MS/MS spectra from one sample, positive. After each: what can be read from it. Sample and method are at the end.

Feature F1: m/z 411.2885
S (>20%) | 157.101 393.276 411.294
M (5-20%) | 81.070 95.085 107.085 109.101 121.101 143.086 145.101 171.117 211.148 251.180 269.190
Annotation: Low-mass fragments fit 171.117 C13H15+, 157.101 C12H13+, 109.101 C8H13+, 95.085 C7H11+, 81.070 C6H9+. Formula: undetermined. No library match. RT 280 s.

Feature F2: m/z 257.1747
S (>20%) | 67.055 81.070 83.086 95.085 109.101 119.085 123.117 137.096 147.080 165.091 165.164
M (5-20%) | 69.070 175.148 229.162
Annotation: Peaks explained: 119.085 C9H11+, 95.085 C7H11+. Tentatively the lipid FA 14:2;O2 (C14H24O4, [M+H]+). RT 280 s.

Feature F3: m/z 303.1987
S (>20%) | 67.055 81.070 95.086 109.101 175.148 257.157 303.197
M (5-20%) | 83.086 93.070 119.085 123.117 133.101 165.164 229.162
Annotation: Losses from the precursor: C2H6O to 257.157. Ion formula probably C16H31O3S+. RT 281 s.

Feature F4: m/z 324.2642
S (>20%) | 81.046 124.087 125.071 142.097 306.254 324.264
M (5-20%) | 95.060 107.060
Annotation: Losses from the precursor: H2O to 306.254. Fragment formulas: 306.254 C18H32N3O+, 125.071 C6H9N2O+. Likely CCCCCCCCCCCC(=O)NC(CO)Cc1cnc[nH]1 or a close isomer (C18H33N3O2, [M+H]+). RT 282 s.
Possible structures for C18H33N3O2 [M+H]+ (probability): CCCCCCCCCCCC(=O)NC(CO)Cc1cnc[nH]1 (0.78); none of these (0.22)

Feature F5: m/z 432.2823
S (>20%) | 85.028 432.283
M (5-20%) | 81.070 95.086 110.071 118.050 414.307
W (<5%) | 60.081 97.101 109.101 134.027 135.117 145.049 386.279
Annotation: Ion formula probably C22H39N3NaO4+. This ion alone may not settle the call. RT 285 s.

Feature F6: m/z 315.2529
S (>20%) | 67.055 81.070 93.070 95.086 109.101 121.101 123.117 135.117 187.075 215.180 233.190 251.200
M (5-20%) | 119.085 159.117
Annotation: Fragment formulas: 251.200 C16H27O2+, 123.117 C9H15+, 109.101 C8H13+, 95.086 C7H11+, 81.070 C6H9+, 67.055 C5H7+. C18H35O4+; most likely C18H34O4 as [M+H]+. No structure assigned. RT 285 s.

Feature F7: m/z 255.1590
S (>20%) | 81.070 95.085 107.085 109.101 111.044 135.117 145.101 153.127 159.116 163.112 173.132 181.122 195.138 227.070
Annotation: Losses from the precursor: C2H4O2 to 195.138, C6H10O4 to 109.101. C14H23O4+; most likely C14H22O4 as [M+H]+. No structure assigned. RT 286 s.

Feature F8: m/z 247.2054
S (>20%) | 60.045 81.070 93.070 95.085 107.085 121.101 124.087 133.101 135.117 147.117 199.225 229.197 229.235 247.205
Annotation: Fragment formulas: 147.117 C11H15+, 133.101 C10H13+, 107.085 C8H11+, 95.085 C7H11+, 93.070 C7H9+, 81.070 C6H9+. The ion is C17H27O+. RT 289 s.
Possible structures (probability): Cedryl acetate, CC(=O)OC1(C)CCC23CC1C(C)(C)C2CCC3C as [M+H-H2O]+ (0.25); Fusahydronaphthalene, CC=CC1C=CC2CC(C)CCC2C1(C)C(C)=O as [M+H]+ (0.05); Acetylcedrene, CC(=O)C1=C(C)C2CC3(C1)C(C)CCC3C2(C)C as [M+H]+ (0.03); none of these (0.67)

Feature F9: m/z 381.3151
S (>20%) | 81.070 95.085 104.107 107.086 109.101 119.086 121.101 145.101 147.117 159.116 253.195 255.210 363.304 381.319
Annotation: Losses from the precursor: H2O to 363.304. Low-mass fragments fit 147.117 C11H15+, 109.101 C8H13+, 107.086 C8H11+, 104.107 C5H14NO+, 81.070 C6H9+. Often a marker: 104.107 (choline); isomers are possible. Formula: undetermined. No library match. RT 289 s.

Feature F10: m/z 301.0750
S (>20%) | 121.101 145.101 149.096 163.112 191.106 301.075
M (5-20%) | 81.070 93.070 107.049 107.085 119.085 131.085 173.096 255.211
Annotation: Ion formula probably C18H15NaOP+. This ion alone may not settle the call. RT 290 s.

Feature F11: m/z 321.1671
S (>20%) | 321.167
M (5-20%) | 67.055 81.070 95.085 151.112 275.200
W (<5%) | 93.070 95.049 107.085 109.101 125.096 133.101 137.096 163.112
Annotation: Ion formula probably C16H26NaO5+. A better scan would help confirm this. RT 291 s.

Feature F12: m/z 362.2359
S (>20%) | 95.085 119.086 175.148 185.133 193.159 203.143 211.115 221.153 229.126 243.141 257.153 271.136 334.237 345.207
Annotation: Low-mass fragments fit 119.086 C9H11+, 95.085 C7H11+. Tentative formulas, best first: C18H36NO4S+ (score 0.44, explains 53%). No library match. RT 292 s.

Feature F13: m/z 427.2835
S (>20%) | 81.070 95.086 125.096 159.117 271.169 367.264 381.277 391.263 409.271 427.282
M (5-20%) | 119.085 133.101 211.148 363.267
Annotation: Losses from the precursor: 2 H2O to 391.263, CH2O2 to 381.277, CH2O2 + H2O to 363.267. Ion formula probably C27H39O4+. A better scan would help confirm this. RT 293 s.

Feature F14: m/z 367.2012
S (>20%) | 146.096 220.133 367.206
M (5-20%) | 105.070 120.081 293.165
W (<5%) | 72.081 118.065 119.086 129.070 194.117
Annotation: C22H27N2O3+; most likely C22H26N2O3 as [M+H]+. No structure assigned. Likely class: Carboxylic acids and derivatives. RT 295 s.

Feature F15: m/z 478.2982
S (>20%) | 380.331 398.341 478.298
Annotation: Losses from the precursor: SO3 to 398.341. Fragments: 398.341 C27H44NO+, 380.331 C27H42N+. C27H44NO4S+; most likely C27H43NO4S as [M+H]+. No structure assigned. Likely class: Steroids and steroid derivatives. RT 298 s.

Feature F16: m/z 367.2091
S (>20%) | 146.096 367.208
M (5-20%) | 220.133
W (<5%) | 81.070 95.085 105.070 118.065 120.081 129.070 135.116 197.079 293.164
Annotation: Ion formula probably C18H32NaO6+. A better scan would help confirm this. RT 298 s.

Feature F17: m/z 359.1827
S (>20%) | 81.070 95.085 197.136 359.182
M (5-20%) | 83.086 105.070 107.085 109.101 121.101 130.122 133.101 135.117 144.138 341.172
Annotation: Losses from the precursor: H2O to 341.172. Fragments: 341.172 C19H26NaO4+, 133.101 C10H13+, 109.101 C8H13+, 107.085 C8H11+, 95.085 C7H11+, 81.070 C6H9+. Ion formula probably C19H28NaO5+. RT 299 s.

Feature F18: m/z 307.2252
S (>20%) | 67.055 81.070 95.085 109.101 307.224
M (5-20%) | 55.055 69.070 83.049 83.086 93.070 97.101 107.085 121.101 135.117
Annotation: Low-mass fragments fit 109.101 C8H13+, 95.085 C7H11+, 83.049 C5H7O+, 81.070 C6H9+, 67.055 C5H7+. Formula: undetermined. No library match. RT 299 s.

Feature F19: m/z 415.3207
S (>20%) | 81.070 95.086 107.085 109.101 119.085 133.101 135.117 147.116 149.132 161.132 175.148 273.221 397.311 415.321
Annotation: Losses from the precursor: H2O to 397.311. Low-mass fragments fit 161.132 C12H17+, 135.117 C10H15+, 133.101 C10H13+, 95.086 C7H11+, 81.070 C6H9+. Formula: undetermined. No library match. RT 300 s.

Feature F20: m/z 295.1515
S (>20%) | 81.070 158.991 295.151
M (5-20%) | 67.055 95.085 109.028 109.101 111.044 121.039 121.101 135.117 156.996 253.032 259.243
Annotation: The ion is C14H24NaO5+. This ion alone may not settle the call. RT 300 s.

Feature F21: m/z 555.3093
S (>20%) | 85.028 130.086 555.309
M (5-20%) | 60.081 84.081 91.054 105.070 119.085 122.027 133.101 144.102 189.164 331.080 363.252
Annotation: Tentative formulas, best first: C28H47N2O7S+ (score 0.53, explains 95%). Assuming C28H47N2O7S+: peaks explained: 130.086 C6H12NO2+, 85.028 C4H5O2+, 60.081 C3H10N+. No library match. RT 302 s.

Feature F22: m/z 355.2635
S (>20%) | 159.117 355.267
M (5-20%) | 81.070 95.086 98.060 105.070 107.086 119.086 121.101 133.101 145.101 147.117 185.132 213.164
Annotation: Low-mass fragments fit 159.117 C12H15+, 145.101 C11H13+, 119.086 C9H11+, 107.086 C8H11+, 81.070 C6H9+. Formula: undetermined. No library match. RT 303 s.

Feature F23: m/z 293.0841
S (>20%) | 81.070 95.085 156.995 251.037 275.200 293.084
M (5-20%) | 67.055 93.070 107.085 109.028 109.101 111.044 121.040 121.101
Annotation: Losses from the precursor: C3H6 to 251.037. [M+H]+ of C15H16O4S; best candidate, uncertain: 4-((4-Isopropoxyphenyl)sulfonyl)phenol, CC(C)Oc1ccc(S(=O)(=O)c2ccc(O)cc2)cc1. Likely class: Benzene and substituted derivatives. RT 303 s.
Possible structures for C15H16O4S [M+H]+ (probability): 4-((4-Isopropoxyphenyl)sulfonyl)phenol, CC(C)Oc1ccc(S(=O)(=O)c2ccc(O)cc2)cc1 (0.57); none of these (0.43)

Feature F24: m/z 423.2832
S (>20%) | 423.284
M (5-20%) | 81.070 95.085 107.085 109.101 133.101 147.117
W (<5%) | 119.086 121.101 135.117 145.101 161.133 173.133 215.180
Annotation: Low-mass fragments fit 147.117 C11H15+, 109.101 C8H13+, 107.085 C8H11+, 95.085 C7H11+, 81.070 C6H9+. Formula: undetermined. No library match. RT 303 s.

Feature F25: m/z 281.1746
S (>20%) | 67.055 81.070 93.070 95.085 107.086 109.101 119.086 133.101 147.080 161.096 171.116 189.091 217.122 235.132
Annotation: Losses from the precursor: C2H6O to 235.132. Peaks explained: 235.132 C14H19O3+, 161.096 C11H13O+, 147.080 C10H11O+, 95.085 C7H11+. C16H25O4+; most likely C16H24O4 as [M+H]+. No structure assigned. RT 305 s.
Possible structures for C16H24O4 [M+H]+ (probability): CC1CCCC=CC2CC(O)CC2C(O)C=CC(=O)O1 (0.16); diethyl (3Z,8Z)-cyclodeca-3,8-diene-1,6-dicarboxylate, CCOC(=O)C1CC=CCC(C(=O)OCC)CC=CC1 (0.12); CCOC(=O)CCC=CC=CC=CCCC(=O)OCC (in silico) (0.04); none of these (0.68)

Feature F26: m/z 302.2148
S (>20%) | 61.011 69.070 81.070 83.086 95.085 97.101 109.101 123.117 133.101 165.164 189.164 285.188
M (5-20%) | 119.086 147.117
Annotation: Losses from the precursor: NH3 to 285.188. Assigned ions: 285.188 C16H29O2S+, 109.101 C8H13+. Ion formula probably C16H32NO2S+. RT 306 s.

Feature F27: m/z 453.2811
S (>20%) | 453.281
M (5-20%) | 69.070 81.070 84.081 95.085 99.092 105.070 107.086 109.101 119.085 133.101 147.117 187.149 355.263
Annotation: Low-mass fragments fit 147.117 C11H15+, 107.086 C8H11+, 99.092 C5H11N2+, 95.085 C7H11+, 84.081 C5H10N+. Often a marker: 84.081 (lysine or pipecolate immonium); isomers are possible. Formula: undetermined. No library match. RT 306 s.

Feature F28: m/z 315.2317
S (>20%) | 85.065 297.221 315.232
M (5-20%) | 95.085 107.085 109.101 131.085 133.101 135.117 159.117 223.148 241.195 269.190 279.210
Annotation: Losses from the precursor: H2O to 297.221, 2 H2O to 279.210, C2H6O to 269.190. Main product ions: 297.221 C21H29O+, 269.190 C19H25O+, 241.195 C18H25+, 131.085 C10H11+, 95.085 C7H11+, 85.065 C5H9O+. [M+H-H2O]+ of C21H32O3, probably Alfaxalone, CC(=O)C1CCC2C3CCC4CC(O)CCC4(C)C3C(=O)CC12C. RT 307 s.
Possible structures (probability): Alfaxalone, CC(=O)C1CCC2C3CCC4CC(O)CCC4(C)C3C(=O)CC12C as [M+H-H2O]+ (0.77); CC(=O)C1=CCC2C3CCC4CC(O)CCC4(C)C3=CCC12C as [M+H]+ (0.05); 21-Hydroxypregnenolone, CC12CCC(O)CC1=CCC1C2CCC2(C)C(C(=O)CO)CCC12 as [M+H-H2O]+ (0.03); none of these (0.15)

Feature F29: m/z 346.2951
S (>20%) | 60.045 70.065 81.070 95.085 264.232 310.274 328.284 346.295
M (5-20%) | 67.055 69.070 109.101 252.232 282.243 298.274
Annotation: Losses from the precursor: H2O to 328.284, 2 H2O to 310.274. Peaks explained: 328.284 C19H38NO3+, 310.274 C19H36NO2+, 264.232 C17H30NO+, 95.085 C7H11+, 81.070 C6H9+, 60.045 C2H6NO+. C19H40NO4+; most likely C19H39NO4 as [M+H]+. No structure assigned. RT 308 s.

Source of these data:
Source given for the study: environmental samples
MS platform: Q Exactive
Sample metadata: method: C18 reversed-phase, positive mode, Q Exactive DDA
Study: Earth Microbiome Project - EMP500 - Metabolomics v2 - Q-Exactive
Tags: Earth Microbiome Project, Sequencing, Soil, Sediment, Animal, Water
